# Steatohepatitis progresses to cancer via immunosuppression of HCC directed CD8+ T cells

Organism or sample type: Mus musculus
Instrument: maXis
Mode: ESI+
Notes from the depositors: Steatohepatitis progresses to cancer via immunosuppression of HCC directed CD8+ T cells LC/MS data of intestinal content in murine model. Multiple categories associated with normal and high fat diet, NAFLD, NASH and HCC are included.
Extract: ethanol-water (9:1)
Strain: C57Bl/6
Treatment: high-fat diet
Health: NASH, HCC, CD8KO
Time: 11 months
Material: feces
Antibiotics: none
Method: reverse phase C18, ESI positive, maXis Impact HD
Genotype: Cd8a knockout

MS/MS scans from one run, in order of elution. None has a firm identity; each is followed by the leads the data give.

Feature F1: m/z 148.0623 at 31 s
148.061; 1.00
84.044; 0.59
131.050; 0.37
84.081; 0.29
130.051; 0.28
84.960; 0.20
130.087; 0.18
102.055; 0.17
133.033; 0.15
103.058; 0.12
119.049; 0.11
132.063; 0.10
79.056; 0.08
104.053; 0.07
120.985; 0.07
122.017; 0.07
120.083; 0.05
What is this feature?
[M+H]+ of C5H9NO4, probably glutamic acid, NC(CCC(=O)O)C(=O)O.

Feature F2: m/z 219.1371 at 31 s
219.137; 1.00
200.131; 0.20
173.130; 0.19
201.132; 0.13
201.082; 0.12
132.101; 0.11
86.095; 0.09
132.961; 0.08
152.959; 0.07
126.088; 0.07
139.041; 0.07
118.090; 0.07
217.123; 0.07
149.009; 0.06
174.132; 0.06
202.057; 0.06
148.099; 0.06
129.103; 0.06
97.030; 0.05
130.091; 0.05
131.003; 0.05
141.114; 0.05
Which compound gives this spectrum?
Tentative composition C9H19N2O4+. This scan alone may not settle the call.

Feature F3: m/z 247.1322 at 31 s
229.121; 1.00 "C10H17N2O4+ (loss of H2O)"
86.096; 0.59 "C5H12N+"
228.139; 0.56
247.130; 0.51 "precursor"
118.087; 0.41 "C5H12NO2+"
200.132; 0.30
157.104; 0.17
183.112; 0.17 "C9H15N2O2+ (loss of CH2O2 + H2O)"
218.148; 0.15
132.102; 0.14 "C6H14NO2+"
232.122; 0.14
141.102; 0.13 "C7H13N2O+"
230.122; 0.13
190.079; 0.12
231.134; 0.12
113.066; 0.11
200.072; 0.11
116.998; 0.11
131.000; 0.10 "C4H3O5+"
193.036; 0.10
131.057; 0.10
138.054; 0.10 "C7H8NO2+"
Best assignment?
Tentative composition C10H19N2O5+. This scan alone may not settle the call. Estimated probability 0.73.

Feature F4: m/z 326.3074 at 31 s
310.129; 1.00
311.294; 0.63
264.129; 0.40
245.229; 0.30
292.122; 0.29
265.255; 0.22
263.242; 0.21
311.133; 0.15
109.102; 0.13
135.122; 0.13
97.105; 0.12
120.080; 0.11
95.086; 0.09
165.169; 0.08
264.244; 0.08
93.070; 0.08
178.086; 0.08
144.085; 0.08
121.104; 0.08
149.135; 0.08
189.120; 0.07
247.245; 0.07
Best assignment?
Tentative composition C20H40NO2+. Much of the strong signal is not assigned to this ion.

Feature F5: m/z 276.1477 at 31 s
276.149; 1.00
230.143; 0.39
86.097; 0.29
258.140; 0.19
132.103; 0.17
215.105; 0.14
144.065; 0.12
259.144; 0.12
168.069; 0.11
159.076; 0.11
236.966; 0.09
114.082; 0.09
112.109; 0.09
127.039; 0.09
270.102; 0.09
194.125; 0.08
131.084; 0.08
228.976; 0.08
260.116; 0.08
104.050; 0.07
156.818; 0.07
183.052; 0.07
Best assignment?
Tentative composition C12H22NO6+. This scan alone may not settle the call.

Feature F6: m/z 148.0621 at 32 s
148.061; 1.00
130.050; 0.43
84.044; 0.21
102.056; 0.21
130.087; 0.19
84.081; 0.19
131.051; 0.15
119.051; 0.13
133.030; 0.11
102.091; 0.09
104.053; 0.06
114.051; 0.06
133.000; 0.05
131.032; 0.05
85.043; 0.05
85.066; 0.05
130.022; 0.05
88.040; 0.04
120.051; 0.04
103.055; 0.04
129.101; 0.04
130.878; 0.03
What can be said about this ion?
Ion formula C5H10NO4+; adduct and structure open.

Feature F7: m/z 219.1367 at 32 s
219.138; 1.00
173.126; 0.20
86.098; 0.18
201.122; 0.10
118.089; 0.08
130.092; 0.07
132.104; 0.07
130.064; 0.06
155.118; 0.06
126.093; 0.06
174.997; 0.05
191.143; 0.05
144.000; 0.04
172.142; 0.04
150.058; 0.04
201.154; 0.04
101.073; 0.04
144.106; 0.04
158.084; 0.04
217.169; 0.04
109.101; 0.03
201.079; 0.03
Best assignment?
Tentative composition C9H19N2O4+. This scan alone may not settle the call.

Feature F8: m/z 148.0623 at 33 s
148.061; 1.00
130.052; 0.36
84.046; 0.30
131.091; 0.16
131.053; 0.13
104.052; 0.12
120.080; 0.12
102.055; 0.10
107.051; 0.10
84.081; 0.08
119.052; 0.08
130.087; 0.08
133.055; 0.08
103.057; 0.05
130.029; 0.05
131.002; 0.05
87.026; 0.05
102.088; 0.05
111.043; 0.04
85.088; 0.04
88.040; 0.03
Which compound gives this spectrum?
[M+H]+ of C5H9NO4, probably glutamic acid, NC(CCC(=O)O)C(=O)O.

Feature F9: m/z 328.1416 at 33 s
310.132; 1.00 "C15H20NO6+ (loss of H2O)"
311.299; 0.44
292.119; 0.40 "C15H18NO5+ (loss of 2 H2O)"
245.232; 0.26
264.124; 0.26 "C14H18NO4+ (loss of CH2O2 + H2O)"
132.080; 0.24 "C9H10N+"
166.088; 0.24 "C9H12NO2+"
311.135; 0.24
83.085; 0.24 "C6H11+"
263.240; 0.21
247.244; 0.21
123.120; 0.18
161.134; 0.17 "C12H17+"
120.081; 0.16 "C8H10N+"
135.119; 0.16 "C10H15+"
309.281; 0.15
326.179; 0.14
132.103; 0.14 "C6H14NO2+"
312.304; 0.13
265.262; 0.11
95.086; 0.11 "C7H11+"
111.118; 0.11 "C8H15+"
What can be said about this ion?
Tentative composition C15H22NO7+. This scan alone may not settle the call. Estimated probability 0.79.

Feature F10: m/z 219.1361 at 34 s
219.136; 1.00 "precursor"
132.103; 0.15 "C6H14NO2+ (loss of C3H5NO2)"
173.130; 0.12 "C8H17N2O2+ (loss of CH2O2)"
86.095; 0.11 "C5H12N+"
118.087; 0.08 "C5H12NO2+"
130.087; 0.07 "C6H12NO2+ (loss of C3H7NO2)"
126.093; 0.06 "C7H12NO+ (loss of C2H7NO3)"
201.125; 0.05 "C9H17N2O3+ (loss of H2O)"
85.028; 0.04 "C4H5O2+"
200.127; 0.03
156.082; 0.03
172.042; 0.03
84.047; 0.03 "C4H6NO+"
168.105; 0.03
150.058; 0.03
173.203; 0.03
90.046; 0.02
146.026; 0.02
178.071; 0.02
184.089; 0.02
123.075; 0.02
154.123; 0.02
Which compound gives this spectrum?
Tentatively Serylleucine, CC(C)CC(NC(=O)C(N)CO)C(=O)O or a related isomer (C9H18N2O4, [M+H]+). Class: Carboxylic acids and derivatives. Estimated probability 0.58.
Ranked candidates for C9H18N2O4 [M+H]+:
Serylleucine, CC(C)CC(NC(=O)C(N)CO)C(=O)O 0.32
something else 0.68

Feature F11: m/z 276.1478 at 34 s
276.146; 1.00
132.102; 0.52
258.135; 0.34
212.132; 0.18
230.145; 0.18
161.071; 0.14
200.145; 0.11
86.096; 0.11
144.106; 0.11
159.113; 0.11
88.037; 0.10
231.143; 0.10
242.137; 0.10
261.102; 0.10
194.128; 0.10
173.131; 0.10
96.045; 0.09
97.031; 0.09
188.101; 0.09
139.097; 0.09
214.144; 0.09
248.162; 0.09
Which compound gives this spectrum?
Tentative composition C12H22NO6+. This scan alone may not settle the call.

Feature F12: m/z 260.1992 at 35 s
260.199; 1.00 "precursor"
86.096; 0.74 "C5H12N+"
132.103; 0.64 "C6H14NO2+"
84.080; 0.60 "C5H10N+"
129.105; 0.22 "C6H13N2O+"
148.061; 0.18
185.131; 0.12 "C9H17N2O2+ (loss of C3H9NO)"
128.030; 0.11
147.118; 0.11 "C11H15+"
197.132; 0.11 "C10H17N2O2+ (loss of C2H9NO)"
242.153; 0.10
88.045; 0.10
114.055; 0.10 "C5H8NO2+"
177.072; 0.10
130.052; 0.08 "C5H8NO3+"
145.044; 0.07
218.969; 0.07
159.114; 0.07 "C7H15N2O2+"
153.052; 0.06
85.065; 0.06 "C5H9O+"
243.175; 0.06 "C12H23N2O3+ (loss of NH3)"
121.084; 0.05
Which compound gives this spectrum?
Tentative composition C12H26N3O3+. Class: Carboxylic acids and derivatives. Estimated probability 0.59.

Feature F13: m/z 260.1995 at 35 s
260.201; 1.00 "precursor"
132.103; 0.58 "C6H14NO2+"
86.097; 0.44 "C5H12N+"
84.080; 0.37 "C5H10N+"
147.079; 0.14 "C5H11N2O3+"
243.171; 0.13 "C12H23N2O3+ (loss of NH3)"
148.062; 0.13
129.105; 0.11 "C6H13N2O+"
215.141; 0.08 "C10H19N2O3+ (loss of C2H7N)"
243.137; 0.08
242.154; 0.07
162.042; 0.06
147.108; 0.05
151.148; 0.05 "C11H19+"
231.041; 0.05
156.045; 0.05
231.056; 0.05
130.106; 0.04
148.122; 0.04
84.046; 0.04 "C4H6NO+"
127.088; 0.04 "C6H11N2O+"
128.031; 0.04
What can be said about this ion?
Tentative composition C12H26N3O3+. This scan alone may not settle the call. Estimated probability 0.70.

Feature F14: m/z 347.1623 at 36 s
182.083; 1.00 "C9H12NO3+"
166.089; 0.76 "C9H12NO2+"
165.056; 0.30 "C9H9O3+"
132.105; 0.28 "C6H14NO2+"
219.135; 0.27
327.124; 0.27
136.078; 0.23 "C8H10NO+"
147.114; 0.21 "C6H15N2O2+"
123.045; 0.20 "C7H7O2+"
201.126; 0.20 "C9H17N2O3+"
327.155; 0.18
120.082; 0.17 "C8H10N+"
209.097; 0.17 "C15H13O+"
319.165; 0.17 "C17H23N2O4+ (loss of CO)"
281.118; 0.16
213.096; 0.16
200.141; 0.15
229.122; 0.15
328.142; 0.15
166.061; 0.14
119.049; 0.13 "C8H7O+"
86.097; 0.13 "C5H12N+"
Identity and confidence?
Likely formula C18H22N2O5 ([M+H]+, ion C18H23N2O5+). This scan alone may not settle the call. Estimated probability 0.79.

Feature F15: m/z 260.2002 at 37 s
260.199; 1.00 "precursor"
132.103; 0.69 "C6H14NO2+"
86.096; 0.45 "C5H12N+"
84.081; 0.41 "C5H10N+"
243.169; 0.20
242.152; 0.17
129.103; 0.14 "C6H13N2O+"
148.059; 0.09
155.121; 0.09
185.126; 0.08
197.132; 0.07 "C10H17N2O2+ (loss of C2H9NO)"
236.062; 0.07
136.076; 0.06 "C8H10NO+"
243.140; 0.06
250.075; 0.06
173.076; 0.06
147.082; 0.05
226.124; 0.05
197.174; 0.05
213.104; 0.05
214.109; 0.05
137.081; 0.04
What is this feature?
Likely formula C12H25N3O3 ([M+H]+, ion C12H26N3O3+). Class: Carboxylic acids and derivatives. This scan alone may not settle the call. Estimated probability 0.90.

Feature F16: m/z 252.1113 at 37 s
137.048; 1.00 "C5H5N4O+"
136.063; 0.64 "C5H6N5+"
138.053; 0.24
137.066; 0.20
187.079; 0.16
120.081; 0.13 "C8H10N+"
160.108; 0.13
84.083; 0.12 "C5H10N+"
234.102; 0.12 "C10H12N5O2+ (loss of H2O)"
129.106; 0.12
204.086; 0.10
126.052; 0.09
209.127; 0.08
135.025; 0.08
167.111; 0.07
84.957; 0.07
123.087; 0.07
123.059; 0.07
147.116; 0.07
127.055; 0.07
83.050; 0.06 "C5H7O+"
117.054; 0.06
Annotation?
Tentatively Deoxyadenosine, Nc1ncnc2c1ncn2C1CC(O)C(CO)O1 (C10H13N5O3, [M+H]+). This scan alone may not settle the call. Estimated probability 0.54.
Ranked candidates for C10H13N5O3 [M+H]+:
Deoxyadenosine, Nc1ncnc2c1ncn2C1CC(O)C(CO)O1 0.54
5'-deoxyadenosine, CC1OC(n2cnc3c(N)ncnc32)C(O)C1O 0.04
cordycepin, Nc1ncnc2c1ncn2C1OC(CO)CC1O 0.03
something else 0.39

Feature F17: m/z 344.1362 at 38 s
326.126; 1.00 "C15H20NO7+ (loss of H2O)"
344.135; 0.36 "precursor"
182.083; 0.30 "C9H12NO3+"
136.076; 0.22 "C8H10NO+"
308.115; 0.20 "C15H18NO6+ (loss of 2 H2O)"
165.060; 0.20
280.120; 0.19 "C14H18NO5+ (loss of CH2O2 + H2O)"
120.083; 0.15 "C8H10N+"
86.096; 0.13 "C5H12N+"
327.122; 0.13
166.090; 0.13
123.047; 0.10 "C7H7O2+"
281.125; 0.08
144.065; 0.07
260.094; 0.07 "C14H14NO4+ (loss of CH8O4)"
217.097; 0.06
253.027; 0.06
309.125; 0.06
342.131; 0.06
214.119; 0.05
148.077; 0.05 "C9H10NO+"
162.075; 0.05
Identity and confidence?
Tentatively N-(1-deoxy-fructopyranos-1-yl)-tyrosine betaine, O=C(O)C(Cc1ccc(O)cc1)NCC1(O)OCC(O)C(O)C1O or a related isomer (C15H21NO8, [M+H]+). Class: Carboxylic acids and derivatives. Estimated probability 0.50.
Ranked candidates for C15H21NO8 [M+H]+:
N-(1-deoxy-fructopyranos-1-yl)-tyrosine betaine, O=C(O)C(Cc1ccc(O)cc1)NCC1(O)OCC(O)C(O)C1O 0.25
N-Fructosyl tyrosine, O=C(O)C(Cc1ccc(O)cc1)NCC1(O)OC(CO)C(O)C1O 0.17
something else 0.58

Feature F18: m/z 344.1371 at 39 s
326.125; 1.00 "C15H20NO7+ (loss of H2O)"
120.084; 0.29
344.141; 0.25 "precursor"
308.116; 0.24 "C15H18NO6+ (loss of 2 H2O)"
280.118; 0.24 "C14H18NO5+ (loss of CH2O2 + H2O)"
182.084; 0.23 "C9H12NO3+"
262.108; 0.21 "C14H16NO4+ (loss of CH6O4)"
166.088; 0.21 "C9H12NO2+"
327.125; 0.20
148.078; 0.20 "C9H10NO+"
165.056; 0.18 "C9H9O3+"
136.076; 0.12 "C8H10NO+"
309.121; 0.12
132.105; 0.10
229.126; 0.10
240.073; 0.09 "C7H14NO8+"
194.088; 0.09
165.033; 0.08
199.107; 0.08
245.110; 0.08
180.049; 0.08
86.093; 0.07
Identity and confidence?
Tentative composition C15H22NO8+. Estimated probability 0.57.

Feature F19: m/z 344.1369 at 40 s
326.129; 1.00 "C15H20NO7+ (loss of H2O)"
308.112; 0.38 "C15H18NO6+ (loss of 2 H2O)"
344.136; 0.33 "precursor"
280.121; 0.26 "C14H18NO5+ (loss of CH2O2 + H2O)"
120.084; 0.26
182.082; 0.25 "C9H12NO3+"
327.132; 0.23
165.057; 0.20 "C9H9O3+"
123.045; 0.20 "C7H7O2+"
160.076; 0.17 "C10H10NO+"
309.126; 0.15
166.092; 0.14
298.134; 0.14 "C14H20NO6+ (loss of CH2O2)"
230.114; 0.13
136.081; 0.13
112.050; 0.13
194.077; 0.12
148.076; 0.11 "C9H10NO+"
144.067; 0.11 "C6H10NO3+"
162.073; 0.10
281.119; 0.10
84.081; 0.09 "C5H10N+"
Best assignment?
Likely formula C15H21NO8 ([M+H]+, ion C15H22NO8+). Class: Carboxylic acids and derivatives. This scan alone may not settle the call. Estimated probability 0.92.
Ranked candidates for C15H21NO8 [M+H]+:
N-(1-deoxy-fructopyranos-1-yl)-tyrosine betaine, O=C(O)C(Cc1ccc(O)cc1)NCC1(O)OCC(O)C(O)C1O 0.23
N-Fructosyl tyrosine, O=C(O)C(Cc1ccc(O)cc1)NCC1(O)OC(CO)C(O)C1O 0.15
something else 0.62

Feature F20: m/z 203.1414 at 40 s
86.098; 1.00 "C5H12N+"
203.140; 0.81 "precursor"
157.134; 0.32 "C8H17N2O+ (loss of CH2O2)"
138.056; 0.30
84.083; 0.19
158.125; 0.13
176.025; 0.12
156.050; 0.11
185.138; 0.11
118.946; 0.10
98.976; 0.10
186.111; 0.10
112.014; 0.10
132.103; 0.10 "C6H14NO2+ (loss of C3H5NO)"
84.045; 0.08 "C4H6NO+"
84.961; 0.08
124.042; 0.08
126.055; 0.07 "C6H8NO2+ (loss of C3H11NO)"
148.117; 0.07
181.002; 0.07
136.079; 0.07 "C8H10NO+ (loss of CH9NO2)"
151.083; 0.07
Annotation?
Likely formula C9H18N2O3 ([M+H]+, ion C9H19N2O3+). This scan alone may not settle the call. Estimated probability 0.75.
Ranked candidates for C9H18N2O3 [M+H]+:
Ala-Leu, CC(C)CC(NC(=O)C(C)N)C(=O)O 0.29
Ala-Ile, CCC(C)C(NC(=O)C(C)N)C(=O)O 0.18
H-Beta-Ala-Leu-OH, CC(C)CC(NC(=O)CCN)C(=O)O 0.05
something else 0.48

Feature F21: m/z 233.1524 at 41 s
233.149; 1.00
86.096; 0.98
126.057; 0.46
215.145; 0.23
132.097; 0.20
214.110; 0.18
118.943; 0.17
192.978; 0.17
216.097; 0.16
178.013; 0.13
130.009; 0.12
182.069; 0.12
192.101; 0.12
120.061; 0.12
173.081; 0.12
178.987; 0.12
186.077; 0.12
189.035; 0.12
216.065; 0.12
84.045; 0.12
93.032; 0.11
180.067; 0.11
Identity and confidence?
Ion formula C10H21N2O4+; adduct and structure open. This scan alone may not settle the call.

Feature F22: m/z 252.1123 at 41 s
137.048; 1.00 "C5H5N4O+"
136.064; 0.67 "C5H6N5+"
252.113; 0.19 "precursor"
150.062; 0.13
117.055; 0.13 "C5H9O3+"
168.069; 0.09
126.095; 0.08
84.085; 0.07
138.033; 0.07
196.058; 0.07
182.086; 0.07
191.099; 0.07
84.044; 0.07
229.017; 0.07
200.067; 0.06
99.047; 0.06
198.118; 0.06
212.139; 0.06
159.969; 0.05
183.018; 0.05
147.115; 0.05
189.042; 0.05 "C8H5N4O2+ (loss of C2H9NO)"
What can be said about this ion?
Likely formula C10H13N5O3 ([M+H]+, ion C10H14N5O3+). This scan alone may not settle the call. Estimated probability 0.72.
Ranked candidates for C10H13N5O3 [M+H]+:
cordycepin, Nc1ncnc2c1ncn2C1OC(CO)CC1O 0.08
Deoxyadenosine, Nc1ncnc2c1ncn2C1CC(O)C(CO)O1 0.03
5'-deoxyadenosine, CC1OC(n2cnc3c(N)ncnc32)C(O)C1O 0.03
something else 0.86
